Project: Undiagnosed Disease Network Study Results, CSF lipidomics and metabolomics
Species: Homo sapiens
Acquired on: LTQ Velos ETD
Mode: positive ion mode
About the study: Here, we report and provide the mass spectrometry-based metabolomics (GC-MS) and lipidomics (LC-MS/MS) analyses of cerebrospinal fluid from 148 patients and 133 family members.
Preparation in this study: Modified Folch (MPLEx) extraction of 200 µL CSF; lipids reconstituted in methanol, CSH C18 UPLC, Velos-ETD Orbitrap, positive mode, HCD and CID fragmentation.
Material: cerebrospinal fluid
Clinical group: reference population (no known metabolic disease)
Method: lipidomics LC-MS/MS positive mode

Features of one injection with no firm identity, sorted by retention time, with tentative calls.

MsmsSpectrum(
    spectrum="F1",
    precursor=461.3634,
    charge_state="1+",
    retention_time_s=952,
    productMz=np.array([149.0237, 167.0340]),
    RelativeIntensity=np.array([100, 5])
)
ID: [M+H]+ of C29H48O4; a weak lead is 1-O-decyl 2-O-(9-methyldecyl) benzene-1,2-dicarboxylate, CCCCCCCCCCOC(=O)c1ccccc1C(=O)OCCCCCCCCC(C)C or something close to it. Confidence 0.52.
Peak formulas, by exact mass: m/z 149.0237 C8H5O3+ | m/z 167.0340 C8H7O4+
Chance of each structure for C29H48O4 [M+H]+: 1-O-decyl 2-O-undecyl benzene-1,2-dicarboxylate, CCCCCCCCCCCOC(=O)c1ccccc1C(=O)OCCCCCCCCCC (0.25) | CCCCCCCCCCCCCCOC(=O)c1ccccc1C(=O)OC(C(C)C)C(C)C (0.04) | 2-O-heptan-2-yl 1-O-tetradecyl benzene-1,2-dicarboxylate, CCCCCCCCCCCCCCOC(=O)c1ccccc1C(=O)OC(C)CCCCC (0.03) | 1-O-decyl 2-O-(9-methyldecyl) benzene-1,2-dicarboxylate, CCCCCCCCCCOC(=O)c1ccccc1C(=O)OCCCCCCCCC(C)C (0.03) | none of these (0.65)

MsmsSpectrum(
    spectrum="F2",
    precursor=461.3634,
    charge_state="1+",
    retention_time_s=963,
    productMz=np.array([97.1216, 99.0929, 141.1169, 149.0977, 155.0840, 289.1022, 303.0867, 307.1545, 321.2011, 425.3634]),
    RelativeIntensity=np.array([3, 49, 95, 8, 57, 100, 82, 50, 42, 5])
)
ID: The ion is C29H49O4+. This scan alone may not settle the call. Much of the strong signal is not assigned to this ion.

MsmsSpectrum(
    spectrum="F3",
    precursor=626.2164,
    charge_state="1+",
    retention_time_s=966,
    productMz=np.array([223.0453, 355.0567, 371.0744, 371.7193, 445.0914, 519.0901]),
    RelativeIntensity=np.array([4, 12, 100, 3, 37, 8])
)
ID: Likely siloxane background ion. This scan alone may not settle the call. Confidence 0.93.

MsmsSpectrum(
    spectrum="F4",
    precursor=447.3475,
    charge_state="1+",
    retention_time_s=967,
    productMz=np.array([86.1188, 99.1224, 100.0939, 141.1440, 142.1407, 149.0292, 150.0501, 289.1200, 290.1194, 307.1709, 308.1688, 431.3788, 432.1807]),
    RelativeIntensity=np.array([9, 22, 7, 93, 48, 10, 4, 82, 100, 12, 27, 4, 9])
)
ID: Best ion formula, uncertain: C28H47O4+. This scan alone may not settle the call. Much of the strong signal is not assigned to this ion.

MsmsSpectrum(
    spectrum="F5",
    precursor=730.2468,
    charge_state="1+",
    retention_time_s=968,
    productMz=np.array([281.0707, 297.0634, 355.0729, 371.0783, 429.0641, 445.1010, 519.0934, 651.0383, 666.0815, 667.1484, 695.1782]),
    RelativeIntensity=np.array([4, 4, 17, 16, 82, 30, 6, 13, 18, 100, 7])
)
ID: Likely siloxane background ion. This scan alone may not settle the call. Confidence 0.93.

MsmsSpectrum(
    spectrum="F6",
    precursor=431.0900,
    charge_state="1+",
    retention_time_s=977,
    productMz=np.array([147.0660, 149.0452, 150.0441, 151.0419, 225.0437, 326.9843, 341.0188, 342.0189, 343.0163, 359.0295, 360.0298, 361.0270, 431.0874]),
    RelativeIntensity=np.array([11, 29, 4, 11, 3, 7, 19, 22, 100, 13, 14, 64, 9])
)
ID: Likely metal adduct ion. Confidence 0.54.

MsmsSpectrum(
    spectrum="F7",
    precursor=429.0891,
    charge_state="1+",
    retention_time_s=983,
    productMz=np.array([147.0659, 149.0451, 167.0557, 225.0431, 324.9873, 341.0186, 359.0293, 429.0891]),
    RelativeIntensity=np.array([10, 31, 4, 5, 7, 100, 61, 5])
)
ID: Likely siloxane background ion. Confidence 0.95.

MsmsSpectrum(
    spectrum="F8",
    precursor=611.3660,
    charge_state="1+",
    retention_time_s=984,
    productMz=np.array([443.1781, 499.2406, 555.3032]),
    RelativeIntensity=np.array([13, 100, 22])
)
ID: Best ion formula, uncertain: C40H52O3P+. Likely class: Benzene and substituted derivatives. Confidence 0.66.
Peak formulas, by exact mass: m/z 443.1781 C28H28O3P+ | m/z 499.2406 C32H36O3P+ | m/z 555.3032 C36H44O3P+ (C4H8 lost)
Chance of each structure for C40H51O3P [M+H]+: CC(C)(C)c1ccc(OP(Oc2ccc(-c3ccccc3)cc2)Oc2ccc(C(C)(C)C)cc2C(C)(C)C)c(C(C)(C)C)c1 (in silico) (0.10) | none of these (0.90)

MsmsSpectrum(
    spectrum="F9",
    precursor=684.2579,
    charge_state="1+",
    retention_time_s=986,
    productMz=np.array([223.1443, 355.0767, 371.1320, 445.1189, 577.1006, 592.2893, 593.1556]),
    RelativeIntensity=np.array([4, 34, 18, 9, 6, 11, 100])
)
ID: Likely siloxane background ion. This scan alone may not settle the call. Confidence 0.93.

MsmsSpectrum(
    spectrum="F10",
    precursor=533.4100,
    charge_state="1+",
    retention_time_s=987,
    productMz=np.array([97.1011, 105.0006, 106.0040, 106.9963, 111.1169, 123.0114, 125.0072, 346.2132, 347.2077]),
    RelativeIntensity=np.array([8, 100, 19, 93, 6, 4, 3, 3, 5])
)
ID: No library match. Formula: undetermined. Small ions: 111.1169 C8H15+, 97.1011 C7H13+.

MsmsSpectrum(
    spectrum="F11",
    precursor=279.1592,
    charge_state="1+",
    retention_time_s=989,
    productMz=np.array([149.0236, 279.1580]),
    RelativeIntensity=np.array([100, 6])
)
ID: Likely formula C16H22O4 ([M+H]+, ion C16H23O4+). Likely class: Benzene and substituted derivatives. Confidence 0.83.
Peak formulas, by exact mass: m/z 149.0236 C8H5O3+ | m/z 279.1580 C16H23O4+ (precursor)
Chance of each structure for C16H22O4 [M+H]+: Octyl hydrogen phthalate, CCCCCCCCOC(=O)c1ccccc1C(=O)O (0.32) | Dibutyl phthalate, CCCCOC(=O)c1ccccc1C(=O)OCCCC (0.07) | Diisobutyl phthalate, CC(C)COC(=O)c1ccccc1C(=O)OCC(C)C (0.06) | none of these (0.55)

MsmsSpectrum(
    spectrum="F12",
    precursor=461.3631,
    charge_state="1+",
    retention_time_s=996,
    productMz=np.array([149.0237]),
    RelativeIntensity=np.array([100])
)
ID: [M+H]+ of C29H48O4; a weak lead is 1-O-decyl 2-O-(9-methyldecyl) benzene-1,2-dicarboxylate, CCCCCCCCCCOC(=O)c1ccccc1C(=O)OCCCCCCCCC(C)C or something close to it. Likely class: Benzene and substituted derivatives. Confidence 0.52.
Peak formulas, by exact mass: m/z 149.0237 C8H5O3+
Chance of each structure for C29H48O4 [M+H]+: 1-O-decyl 2-O-undecyl benzene-1,2-dicarboxylate, CCCCCCCCCCCOC(=O)c1ccccc1C(=O)OCCCCCCCCCC (0.25) | CCCCCCCCCCCCCCOC(=O)c1ccccc1C(=O)OC(C(C)C)C(C)C (0.04) | 2-O-heptan-2-yl 1-O-tetradecyl benzene-1,2-dicarboxylate, CCCCCCCCCCCCCCOC(=O)c1ccccc1C(=O)OC(C)CCCCC (0.03) | 1-O-decyl 2-O-(9-methyldecyl) benzene-1,2-dicarboxylate, CCCCCCCCCCOC(=O)c1ccccc1C(=O)OCCCCCCCCC(C)C (0.03) | none of these (0.65)

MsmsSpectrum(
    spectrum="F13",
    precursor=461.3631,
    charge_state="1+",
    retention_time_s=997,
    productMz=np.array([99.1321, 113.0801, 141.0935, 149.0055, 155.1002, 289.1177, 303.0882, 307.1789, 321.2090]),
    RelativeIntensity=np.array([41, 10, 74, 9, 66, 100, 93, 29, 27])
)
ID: The ion is C29H49O4+. This scan alone may not settle the call. Much of the strong signal is not assigned to this ion.

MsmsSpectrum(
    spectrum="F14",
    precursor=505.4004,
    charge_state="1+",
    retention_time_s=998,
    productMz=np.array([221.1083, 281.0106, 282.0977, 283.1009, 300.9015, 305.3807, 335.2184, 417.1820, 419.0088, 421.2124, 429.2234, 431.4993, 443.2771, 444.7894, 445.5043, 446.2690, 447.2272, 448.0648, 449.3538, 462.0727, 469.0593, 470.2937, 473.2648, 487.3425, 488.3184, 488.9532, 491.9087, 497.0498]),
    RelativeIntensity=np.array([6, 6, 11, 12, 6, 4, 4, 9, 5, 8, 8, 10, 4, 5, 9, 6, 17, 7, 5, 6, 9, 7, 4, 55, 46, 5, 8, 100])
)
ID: Best ion formula, uncertain: C30H53N2O4+. This scan alone may not settle the call. Much of the strong signal is not assigned to this ion.

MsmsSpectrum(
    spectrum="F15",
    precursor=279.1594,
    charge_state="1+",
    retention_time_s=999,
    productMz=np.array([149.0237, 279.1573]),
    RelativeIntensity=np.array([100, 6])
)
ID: [M+H]+ of C16H22O4; a weak lead is Dibutyl phthalate, CCCCOC(=O)c1ccccc1C(=O)OCCCC or something close to it. Likely class: Benzene and substituted derivatives. Confidence 0.52.
Peak formulas, by exact mass: m/z 149.0237 C8H5O3+ | m/z 279.1573 C16H23O4+ (precursor)
Chance of each structure for C16H22O4 [M+H]+: Dibutyl phthalate, CCCCOC(=O)c1ccccc1C(=O)OCCCC (0.52) | Octyl hydrogen phthalate, CCCCCCCCOC(=O)c1ccccc1C(=O)O (0.04) | Diisobutyl phthalate, CC(C)COC(=O)c1ccccc1C(=O)OCC(C)C (0.04) | none of these (0.40)
